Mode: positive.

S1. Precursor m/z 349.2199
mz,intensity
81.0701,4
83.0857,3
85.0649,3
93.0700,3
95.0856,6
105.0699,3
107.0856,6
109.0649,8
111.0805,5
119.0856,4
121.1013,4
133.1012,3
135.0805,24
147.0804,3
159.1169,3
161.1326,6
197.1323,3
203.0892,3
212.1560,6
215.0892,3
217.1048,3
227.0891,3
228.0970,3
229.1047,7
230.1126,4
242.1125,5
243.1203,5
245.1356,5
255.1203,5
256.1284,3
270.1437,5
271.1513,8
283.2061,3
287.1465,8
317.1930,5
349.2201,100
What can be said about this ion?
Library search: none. Ranked ion formulas (unconfirmed): C21H33O2S+, score 0.63. Under C21H33O2S+: peaks explained: 317.1930 C20H29OS+, 287.1465 C18H23OS+, 283.2061 C20H27O+, 271.1513 C18H23S+, 245.1356 C16H21S+, 217.1048 C14H17S+, 203.0892 C13H15S+, 197.1323 C15H17+, 161.1326 C12H17+, 159.1169 C12H15+, 147.0804 C10H11O+, 135.0805 C9H11O+, 133.1012 C10H13+, 121.1013 C9H13+, 119.0856 C9H11+, 111.0805 C7H11O+, 109.0649 C7H9O+, 107.0856 C8H11+, 105.0699 C8H9+, 95.0856 C7H11+, 93.0700 C7H9+, 85.0649 C5H9O+, 83.0857 C6H11+, 81.0701 C6H9+. Mass differences fit CH4O to 317.1930. Retention time: 614 s.

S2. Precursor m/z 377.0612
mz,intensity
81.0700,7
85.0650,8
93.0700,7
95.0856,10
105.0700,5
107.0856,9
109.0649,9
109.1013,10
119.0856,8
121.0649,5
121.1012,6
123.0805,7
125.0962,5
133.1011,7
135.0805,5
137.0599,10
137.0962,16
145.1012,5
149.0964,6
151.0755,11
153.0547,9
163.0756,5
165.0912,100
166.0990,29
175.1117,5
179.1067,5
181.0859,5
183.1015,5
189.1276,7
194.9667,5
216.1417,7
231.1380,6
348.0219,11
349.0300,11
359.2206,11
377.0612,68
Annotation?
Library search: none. Ranked ion formulas (unconfirmed): C19H18ClO4S+, score 0.21. Mass differences fit C2H4 to 349.0300. Small ions: 165.0912 C10H13O2+, 153.0547 C8H9O3+, 151.0755 C9H11O2+, 149.0964 C10H13O+, 137.0962 C9H13O+, 137.0599 C8H9O2+, 133.1011 C10H13+, 125.0962 C8H13O+, 123.0805 C8H11O+, 121.1012 C9H13+, 121.0649 C8H9O+, 119.0856 C9H11+, 109.1013 C8H13+, 109.0649 C7H9O+, 107.0856 C8H11+, 95.0856 C7H11+, 93.0700 C7H9+, 85.0650 C5H9O+, 81.0700 C6H9+. Retention time: 619 s.

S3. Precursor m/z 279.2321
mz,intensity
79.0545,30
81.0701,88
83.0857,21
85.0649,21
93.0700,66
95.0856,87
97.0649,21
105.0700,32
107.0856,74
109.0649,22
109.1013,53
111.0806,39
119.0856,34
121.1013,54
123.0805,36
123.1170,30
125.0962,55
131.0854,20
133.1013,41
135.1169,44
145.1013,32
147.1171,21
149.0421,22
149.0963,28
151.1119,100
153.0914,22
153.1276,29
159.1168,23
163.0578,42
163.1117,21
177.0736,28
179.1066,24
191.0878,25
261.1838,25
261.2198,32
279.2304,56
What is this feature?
Composition C18H31O2+; not identified further. This scan alone may not settle the call. Retention time: 623 s.
Fragment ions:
m/z 279.2304 precursor
m/z 179.1066 C11H15O2+
m/z 163.1117 C11H15O+
m/z 153.1276 C10H17O+
m/z 153.0914 C9H13O2+
m/z 151.1119 C10H15O+
m/z 149.0963 C10H13O+
m/z 147.1171 C11H15+
m/z 145.1013 C11H13+
m/z 135.1169 C10H15+
m/z 133.1013 C10H13+
m/z 131.0854 C10H11+
m/z 125.0962 C8H13O+
m/z 123.1170 C9H15+
m/z 123.0805 C8H11O+
m/z 121.1013 C9H13+
m/z 119.0856 C9H11+
m/z 111.0806 C7H11O+
m/z 109.1013 C8H13+
m/z 109.0649 C7H9O+
m/z 107.0856 C8H11+
m/z 105.0700 C8H9+
m/z 97.0649 C6H9O+
m/z 95.0856 C7H11+
m/z 93.0700 C7H9+
m/z 85.0649 C5H9O+
m/z 83.0857 C6H11+
m/z 81.0701 C6H9+
m/z 79.0545 C6H7+

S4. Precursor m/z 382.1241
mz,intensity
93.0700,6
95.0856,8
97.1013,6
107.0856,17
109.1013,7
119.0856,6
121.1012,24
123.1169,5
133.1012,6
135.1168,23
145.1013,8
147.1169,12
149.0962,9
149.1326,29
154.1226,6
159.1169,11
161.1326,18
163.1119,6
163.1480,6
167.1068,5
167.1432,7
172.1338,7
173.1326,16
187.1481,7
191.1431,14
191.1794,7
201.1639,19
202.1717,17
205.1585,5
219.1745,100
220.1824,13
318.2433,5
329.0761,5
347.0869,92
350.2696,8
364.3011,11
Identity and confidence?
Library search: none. Ranked ion formulas (unconfirmed): C12H26NNaO9P+, score 0.13. Mass differences fit H2O + NH3 to 347.0869. Small ions: 173.1326 C13H17+, 172.1338 C9H18NO2+, 167.1432 C11H19O+, 167.1068 C10H15O2+, 163.1480 C12H19+, 163.1119 C11H15O+, 161.1326 C12H17+, 159.1169 C12H15+, 154.1226 C9H16NO+, 149.1326 C11H17+, 149.0962 C10H13O+, 147.1169 C11H15+, 145.1013 C11H13+, 135.1168 C10H15+, 133.1012 C10H13+, 123.1169 C9H15+, 121.1012 C9H13+, 119.0856 C9H11+, 109.1013 C8H13+, 107.0856 C8H11+, 97.1013 C7H13+, 95.0856 C7H11+, 93.0700 C7H9+. Retention time: 627 s.

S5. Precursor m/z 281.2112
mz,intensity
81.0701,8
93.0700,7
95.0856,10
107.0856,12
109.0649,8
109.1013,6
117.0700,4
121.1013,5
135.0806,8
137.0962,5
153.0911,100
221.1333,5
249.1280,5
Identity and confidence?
C17H29O3+; most likely C17H28O3 as [M+H]+. No structure assigned. Retention time: 635 s.
Fragment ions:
m/z 153.0911 C9H13O2+
m/z 137.0962 C9H13O+
m/z 135.0806 C9H11O+
m/z 121.1013 C9H13+
m/z 117.0700 C9H9+
m/z 109.1013 C8H13+
m/z 109.0649 C7H9O+
m/z 107.0856 C8H11+
m/z 95.0856 C7H11+
m/z 93.0700 C7H9+
m/z 81.0701 C6H9+

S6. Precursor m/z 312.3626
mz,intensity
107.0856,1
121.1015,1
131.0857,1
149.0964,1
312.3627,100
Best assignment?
Ion formula probably C21H46N+. Retention time: 636 s.

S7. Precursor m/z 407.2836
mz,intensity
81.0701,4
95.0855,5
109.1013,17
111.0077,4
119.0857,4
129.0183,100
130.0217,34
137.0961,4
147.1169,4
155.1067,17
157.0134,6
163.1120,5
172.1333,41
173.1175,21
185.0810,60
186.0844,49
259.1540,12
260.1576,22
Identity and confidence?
Ion formula probably C20H40NO7+. What was isolated is the M+1 isotope of that ion. Retention time: 636 s.

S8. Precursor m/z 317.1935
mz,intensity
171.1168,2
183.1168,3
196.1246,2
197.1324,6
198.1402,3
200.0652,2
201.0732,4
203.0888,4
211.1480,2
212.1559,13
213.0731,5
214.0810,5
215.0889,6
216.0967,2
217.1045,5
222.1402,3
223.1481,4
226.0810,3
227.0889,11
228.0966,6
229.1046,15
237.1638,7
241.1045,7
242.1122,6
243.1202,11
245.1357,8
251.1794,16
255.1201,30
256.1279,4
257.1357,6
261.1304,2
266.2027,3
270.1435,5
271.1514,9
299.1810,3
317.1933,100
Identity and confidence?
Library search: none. Ranked ion formulas (unconfirmed): C20H29OS+, score 0.90. Under C20H29OS+: fragment formulas: 271.1514 C18H23S+, 261.1304 C16H21OS+, 257.1357 C17H21S+, 255.1201 C17H19S+, 251.1794 C19H23+, 245.1357 C16H21S+, 243.1202 C16H19S+, 237.1638 C18H21+, 229.1046 C15H17S+, 223.1481 C17H19+, 217.1045 C14H17S+, 215.0889 C14H15S+, 211.1480 C16H19+, 203.0888 C13H15S+, 201.0732 C13H13S+, 197.1324 C15H17+, 183.1168 C14H15+, 171.1168 C13H15+. Mass differences fit C2H6O to 271.1514. Retention time: 638 s.

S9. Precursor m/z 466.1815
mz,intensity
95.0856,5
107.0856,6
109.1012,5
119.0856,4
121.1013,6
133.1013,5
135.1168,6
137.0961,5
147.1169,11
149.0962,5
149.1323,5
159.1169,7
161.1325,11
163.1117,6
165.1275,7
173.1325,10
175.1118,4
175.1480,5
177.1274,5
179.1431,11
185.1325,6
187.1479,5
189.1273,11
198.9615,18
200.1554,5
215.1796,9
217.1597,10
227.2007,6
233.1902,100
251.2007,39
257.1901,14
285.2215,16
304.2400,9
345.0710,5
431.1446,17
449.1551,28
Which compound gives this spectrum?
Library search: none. No formula scored well. Mass differences fit NH3 to 449.1551, H2O + NH3 to 431.1446. Small ions: 173.1325 C13H17+, 165.1275 C11H17O+, 163.1117 C11H15O+, 161.1325 C12H17+, 159.1169 C12H15+, 149.0962 C10H13O+, 147.1169 C11H15+, 135.1168 C10H15+, 121.1013 C9H13+, 109.1012 C8H13+, 107.0856 C8H11+, 95.0856 C7H11+. Retention time: 642 s.

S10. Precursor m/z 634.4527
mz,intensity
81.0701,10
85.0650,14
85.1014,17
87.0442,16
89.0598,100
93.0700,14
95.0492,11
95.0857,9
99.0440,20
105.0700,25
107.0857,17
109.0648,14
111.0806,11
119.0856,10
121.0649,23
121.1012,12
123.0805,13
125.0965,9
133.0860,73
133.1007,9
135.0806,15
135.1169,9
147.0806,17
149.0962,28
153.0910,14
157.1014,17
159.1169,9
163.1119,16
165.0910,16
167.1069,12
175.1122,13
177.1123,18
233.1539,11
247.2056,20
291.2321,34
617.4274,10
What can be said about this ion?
Likely Nonoxynol-9, CCCCCCCCCc1ccc(OCCOCCOCCOCCOCCOCCOCCOCCOCCO)cc1 (C33H60O10, [M+NH4]+). Retention time: 646 s.
Fragment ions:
m/z 617.4274 C33H61O10+
m/z 291.2321 C19H31O2+ from *CCOCCOc1ccc(CCCCCCCCC)cc1
m/z 247.2056 C17H27O+ from *CCOc1ccc(CCCCCCCCC)cc1
m/z 233.1539 C15H21O2+
m/z 177.1123 C8H17O4+ from *CCOCCOCCOCCO
m/z 175.1122 C12H15O+
m/z 167.1069 C10H15O2+
m/z 165.0910 C10H13O2+
m/z 163.1119 C11H15O+
m/z 159.1169 C12H15+
m/z 157.1014 C12H13+
m/z 153.0910 C9H13O2+
m/z 149.0962 C10H13O+
m/z 147.0806 C10H11O+
m/z 135.1169 C10H15+
m/z 135.0806 C9H11O+
m/z 133.1007 C10H13+
m/z 133.0860 C6H13O3+ from *CCOCCOCCO
m/z 125.0965 C8H13O+
m/z 123.0805 C8H11O+
m/z 121.1012 C9H13+
m/z 121.0649 C8H9O+
m/z 119.0856 C9H11+
m/z 111.0806 C7H11O+
m/z 109.0648 C7H9O+
m/z 107.0857 C8H11+
m/z 105.0700 C8H9+
m/z 99.0440 C5H7O2+
m/z 95.0857 C7H11+
m/z 95.0492 C6H7O+
m/z 93.0700 C7H9+
m/z 89.0598 C4H9O2+ from *CCOCCO
m/z 87.0442 C4H7O2+
m/z 85.1014 C6H13+ from *CCCCCC
m/z 85.0650 C5H9O+
m/z 81.0701 C6H9+
Ranked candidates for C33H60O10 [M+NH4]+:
Nonoxynol-9, CCCCCCCCCc1ccc(OCCOCCOCCOCCOCCOCCOCCOCCOCCO)cc1 (0.78)
CCCCCCCCCc1ccccc1OCCOCCOCCOCCOCCOCCOCCOCCOCCO (0.07)
CCC(C)CCC(CC)c1ccc(OCCOCCOCCOCCOCCOCCOCCOCCOCCO)cc1 (0.05)
other (0.10)

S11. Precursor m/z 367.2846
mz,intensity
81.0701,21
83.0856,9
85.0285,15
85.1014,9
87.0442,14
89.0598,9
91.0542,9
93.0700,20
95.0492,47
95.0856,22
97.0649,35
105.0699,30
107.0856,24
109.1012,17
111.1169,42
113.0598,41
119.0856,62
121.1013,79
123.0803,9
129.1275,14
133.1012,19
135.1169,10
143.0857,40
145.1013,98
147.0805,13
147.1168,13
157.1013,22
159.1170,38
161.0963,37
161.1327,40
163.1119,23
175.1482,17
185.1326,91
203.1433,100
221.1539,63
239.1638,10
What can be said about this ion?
Composition C22H39O4+; not identified further. Retention time: 650 s.
Fragment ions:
m/z 239.1638 C14H23O3+
m/z 221.1539 C14H21O2+
m/z 185.1326 C14H17+
m/z 175.1482 C13H19+
m/z 163.1119 C11H15O+
m/z 161.1327 C12H17+
m/z 161.0963 C11H13O+
m/z 159.1170 C12H15+
m/z 157.1013 C12H13+
m/z 147.1168 C11H15+
m/z 147.0805 C10H11O+
m/z 145.1013 C11H13+
m/z 143.0857 C11H11+
m/z 135.1169 C10H15+
m/z 133.1012 C10H13+
m/z 129.1275 C8H17O+
m/z 123.0803 C8H11O+
m/z 121.1013 C9H13+
m/z 119.0856 C9H11+
m/z 113.0598 C6H9O2+
m/z 111.1169 C8H15+
m/z 109.1012 C8H13+
m/z 107.0856 C8H11+
m/z 105.0699 C8H9+
m/z 97.0649 C6H9O+
m/z 95.0856 C7H11+
m/z 95.0492 C6H7O+
m/z 93.0700 C7H9+
m/z 91.0542 C7H7+
m/z 87.0442 C4H7O2+
m/z 85.1014 C6H13+
m/z 85.0285 C4H5O2+
m/z 83.0856 C6H11+
m/z 81.0701 C6H9+

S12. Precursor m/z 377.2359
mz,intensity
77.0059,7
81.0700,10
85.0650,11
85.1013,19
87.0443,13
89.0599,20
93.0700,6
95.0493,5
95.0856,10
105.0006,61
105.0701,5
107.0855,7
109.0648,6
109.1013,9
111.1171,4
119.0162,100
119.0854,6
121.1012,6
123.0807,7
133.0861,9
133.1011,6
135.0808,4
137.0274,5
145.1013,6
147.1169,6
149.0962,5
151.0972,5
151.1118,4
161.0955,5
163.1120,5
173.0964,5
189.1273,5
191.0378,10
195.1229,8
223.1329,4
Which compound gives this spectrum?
C19H37O5S+; most likely C19H36O5S as [M+H]+. No structure assigned. This scan alone may not settle the call. Retention time: 653 s.
Fragment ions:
m/z 195.1229 C8H19O5+
m/z 191.0378 C7H11O4S+
m/z 189.1273 C13H17O+
m/z 173.0964 C12H13O+
m/z 163.1120 C11H15O+
m/z 161.0955 C11H13O+
m/z 151.1118 C10H15O+
m/z 151.0972 C6H15O4+
m/z 149.0962 C10H13O+
m/z 147.1169 C11H15+
m/z 145.1013 C11H13+
m/z 137.0274 C4H9O3S+
m/z 135.0808 C9H11O+
m/z 133.1011 C10H13+
m/z 123.0807 C8H11O+
m/z 121.1012 C9H13+
m/z 119.0854 C9H11+
m/z 119.0162 C4H7O2S+
m/z 111.1171 C8H15+
m/z 109.1013 C8H13+
m/z 109.0648 C7H9O+
m/z 107.0855 C8H11+
m/z 105.0701 C8H9+
m/z 105.0006 C3H5O2S+
m/z 95.0856 C7H11+
m/z 95.0493 C6H7O+
m/z 93.0700 C7H9+
m/z 87.0443 C4H7O2+
m/z 85.1013 C6H13+
m/z 85.0650 C5H9O+
m/z 81.0700 C6H9+
m/z 77.0059 C2H5OS+

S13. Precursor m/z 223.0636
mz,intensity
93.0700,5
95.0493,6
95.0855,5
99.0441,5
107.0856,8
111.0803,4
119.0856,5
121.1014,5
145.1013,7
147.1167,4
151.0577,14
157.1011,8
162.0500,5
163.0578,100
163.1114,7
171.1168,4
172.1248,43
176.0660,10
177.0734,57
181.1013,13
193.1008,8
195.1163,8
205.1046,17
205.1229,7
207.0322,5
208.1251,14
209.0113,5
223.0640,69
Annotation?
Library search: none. No formula scored well. Small ions: 107.0856 C8H11+, 99.0441 C5H7O2+, 95.0493 C6H7O+. Retention time: 658 s.

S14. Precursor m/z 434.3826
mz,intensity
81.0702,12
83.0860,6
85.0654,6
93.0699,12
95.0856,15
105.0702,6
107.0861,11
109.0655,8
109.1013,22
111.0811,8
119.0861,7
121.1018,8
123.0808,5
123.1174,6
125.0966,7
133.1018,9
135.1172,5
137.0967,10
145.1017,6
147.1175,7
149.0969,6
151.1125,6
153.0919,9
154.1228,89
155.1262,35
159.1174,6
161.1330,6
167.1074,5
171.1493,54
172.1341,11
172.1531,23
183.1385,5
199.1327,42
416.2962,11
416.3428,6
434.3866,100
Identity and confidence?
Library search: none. No formula scored well. Small ions: 171.1493 C9H19N2O+, 161.1330 C12H17+, 159.1174 C12H15+, 154.1228 C9H16NO+, 145.1017 C11H13+, 135.1172 C10H15+, 125.0966 C8H13O+, 123.1174 C9H15+, 123.0808 C8H11O+, 119.0861 C9H11+, 109.1013 C8H13+, 107.0861 C8H11+, 105.0702 C8H9+, 95.0856 C7H11+, 93.0699 C7H9+, 83.0860 C6H11+, 81.0702 C6H9+. Retention time: 664 s.

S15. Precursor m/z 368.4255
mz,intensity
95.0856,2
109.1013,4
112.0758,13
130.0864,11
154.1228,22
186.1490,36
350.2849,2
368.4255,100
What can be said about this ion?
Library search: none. No formula scored well. Small ions: 154.1228 C9H16NO+, 130.0864 C6H12NO2+, 112.0758 C6H10NO+, 109.1013 C8H13+. Retention time: 669 s.

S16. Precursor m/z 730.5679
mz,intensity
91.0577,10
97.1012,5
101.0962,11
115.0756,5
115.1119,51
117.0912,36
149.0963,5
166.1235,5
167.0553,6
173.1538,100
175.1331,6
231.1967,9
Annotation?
C37H80NO12+; most likely C37H76O12 as [M+NH4]+. No structure assigned. Retention time: 672 s.
Fragment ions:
m/z 175.1331 C9H19O3+
m/z 173.1538 C10H21O2+
m/z 167.0553 C5H11O6+
m/z 166.1235 C10H16NO+
m/z 149.0963 C10H13O+
m/z 117.0912 C6H13O2+
m/z 115.1119 C7H15O+
m/z 115.0756 C6H11O2+
m/z 101.0962 C6H13O+
m/z 97.1012 C7H13+
Ranked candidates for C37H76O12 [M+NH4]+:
CCCCOCC(C)OCC(C)OCC(C)OCC(C)OCC(C)OCC(C)OCC(C)OCC(C)OCC(C)OCC(C)OCC(C)O (0.38)
CCCCOC(C)COC(C)COC(C)COC(C)COC(C)COC(C)COC(C)COC(C)COC(C)COC(C)COC(C)CO (0.13)
CCCCOCCCOCCCOCCCOCCCOCCCOCCCOCCCOCCCOCCCOCCCOCCCO (0.03)
other (0.46)

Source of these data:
Source given for the study: environmental samples
Acquired on: Q Exactive
Preparation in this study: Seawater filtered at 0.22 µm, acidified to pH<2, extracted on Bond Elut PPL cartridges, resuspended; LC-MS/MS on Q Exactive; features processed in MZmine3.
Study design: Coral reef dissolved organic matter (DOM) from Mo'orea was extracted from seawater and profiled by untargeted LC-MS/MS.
Setting: coral reef, Mo'orea
Material: seawater DOM (PPL extract)
Method: Q Exactive LC-MS/MS, PPL extract
Title: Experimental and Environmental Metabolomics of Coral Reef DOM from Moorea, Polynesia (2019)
